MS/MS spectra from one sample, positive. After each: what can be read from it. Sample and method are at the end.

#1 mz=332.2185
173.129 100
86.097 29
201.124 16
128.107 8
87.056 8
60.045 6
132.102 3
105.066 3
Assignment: Assigned ions: 173.129 C8H17N2O2+, 86.097 C5H12N+. Tentatively Ser-Ile-Leu, CCC(C)C(NC(=O)C(N)CO)C(=O)NC(CC(C)C)C(=O)O or a related isomer (C15H29N3O5, [M+H]+). Confidence 0.51. Eluted at 3.5 min.
Possible structures for C15H29N3O5 [M+H]+ (probability): Ser-Ile-Ile, CCC(C)C(NC(=O)C(NC(=O)C(N)CO)C(C)CC)C(=O)O 0.16; Ser-Ile-Leu, CCC(C)C(NC(=O)C(N)CO)C(=O)NC(CC(C)C)C(=O)O 0.10; Ser-Leu-Leu, CC(C)CC(NC(=O)C(CC(C)C)NC(=O)C(N)CO)C(=O)O 0.04; Ser-Leu-Ile, CCC(C)C(NC(=O)C(CC(C)C)NC(=O)C(N)CO)C(=O)O 0.04; not listed 0.66

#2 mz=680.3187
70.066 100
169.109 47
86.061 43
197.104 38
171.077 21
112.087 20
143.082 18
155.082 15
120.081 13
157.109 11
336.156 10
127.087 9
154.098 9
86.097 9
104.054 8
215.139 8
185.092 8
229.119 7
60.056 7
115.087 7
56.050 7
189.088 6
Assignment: Small ions: 171.077 C7H11N2O3+, 169.109 C7H13N4O+, 157.109 C6H13N4O+, 143.082 C6H11N2O2+, 120.081 C8H10N+, 112.087 C5H10N3+, 86.061 C4H8NO+, 70.066 C4H8N+. Often a marker: 70.066 (proline immonium); isomers are possible. Eluted at 3.5 min.

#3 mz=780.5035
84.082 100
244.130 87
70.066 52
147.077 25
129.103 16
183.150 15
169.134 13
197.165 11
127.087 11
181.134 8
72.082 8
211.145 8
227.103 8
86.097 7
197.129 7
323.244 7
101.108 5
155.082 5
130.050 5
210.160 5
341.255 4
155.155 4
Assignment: Small ions: 147.077 C5H11N2O3+, 129.103 C6H13N2O+, 127.087 C6H11N2O+, 101.108 C5H13N2+, 86.097 C5H12N+, 84.082 C5H10N+, 72.082 C4H10N+, 70.066 C4H8N+. Often a marker: 84.082 (lysine or pipecolate immonium), 70.066 (proline immonium); isomers are possible. Eluted at 3.5 min.

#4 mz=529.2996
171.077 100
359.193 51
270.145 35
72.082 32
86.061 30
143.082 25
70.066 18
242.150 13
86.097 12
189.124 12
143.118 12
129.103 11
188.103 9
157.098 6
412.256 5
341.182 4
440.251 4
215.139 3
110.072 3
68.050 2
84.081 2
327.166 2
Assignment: Ion C23H41N6O8+, likely [M+H]+ of C23H40N6O8; structure open. Confidence 0.90. Eluted at 3.6 min.

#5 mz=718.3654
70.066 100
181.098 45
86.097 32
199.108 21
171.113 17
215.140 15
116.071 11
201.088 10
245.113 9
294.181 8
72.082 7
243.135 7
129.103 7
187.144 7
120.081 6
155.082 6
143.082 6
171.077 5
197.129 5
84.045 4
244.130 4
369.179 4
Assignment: Main product ions: 215.140 C10H19N2O3+, 199.108 C9H15N2O3+, 181.098 C9H13N2O2+, 171.113 C8H15N2O2+, 86.097 C5H12N+, 70.066 C4H8N+. Tentative composition C30H52N7O13+. Confidence 0.76. Eluted at 3.6 min.

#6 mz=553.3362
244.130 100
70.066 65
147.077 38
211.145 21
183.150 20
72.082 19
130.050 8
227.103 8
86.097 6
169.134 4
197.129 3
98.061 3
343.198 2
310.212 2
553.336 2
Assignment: Fragments: 244.130 C10H18N3O4+, 211.145 C11H19N2O2+, 147.077 C5H11N2O3+, 70.066 C4H8N+. Tentatively CC(C)CC(N)C(=O)N1CCCC1C(=O)NC(C(=O)N1CCCC1C(=O)NC(CCC(N)=O)C(=O)O)C(C)C or a related isomer (C26H44N6O7, [M+H]+). Confidence 0.55. Eluted at 3.6 min.
Possible structures for C26H44N6O7 [M+H]+ (probability): CC(C)CC(N)C(=O)N1CCCC1C(=O)NC(C(=O)N1CCCC1C(=O)NC(CCC(N)=O)C(=O)O)C(C)C 0.55; not listed 0.45

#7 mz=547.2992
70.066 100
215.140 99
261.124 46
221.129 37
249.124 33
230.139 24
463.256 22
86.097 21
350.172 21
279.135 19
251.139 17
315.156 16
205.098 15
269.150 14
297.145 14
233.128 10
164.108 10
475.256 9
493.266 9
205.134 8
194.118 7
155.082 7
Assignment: Small ions: 164.108 C10H14NO+, 155.082 C7H11N2O2+, 86.097 C5H12N+, 70.066 C4H8N+. Often a marker: 86.097 (leucine or isoleucine immonium), 70.066 (proline immonium); isomers are possible. Eluted at 3.6 min.

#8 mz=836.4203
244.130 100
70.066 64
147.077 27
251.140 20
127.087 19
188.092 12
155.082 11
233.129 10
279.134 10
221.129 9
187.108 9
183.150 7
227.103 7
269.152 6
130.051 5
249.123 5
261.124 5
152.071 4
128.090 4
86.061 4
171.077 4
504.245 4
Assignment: Small ions: 155.082 C7H11N2O2+, 147.077 C5H11N2O3+, 130.051 C5H8NO3+, 127.087 C6H11N2O+, 70.066 C4H8N+. Often a marker: 70.066 (proline immonium); isomers are possible. Eluted at 3.6 min.

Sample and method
Organism or sample type: Bacteroides vulgatus
Instrument: Q Exactive
Time: 6 h
Method: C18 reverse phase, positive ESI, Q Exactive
Treatment: chemical mixture added
Strain: ATCC 8482
Extract: methanol-water 1:1
Project: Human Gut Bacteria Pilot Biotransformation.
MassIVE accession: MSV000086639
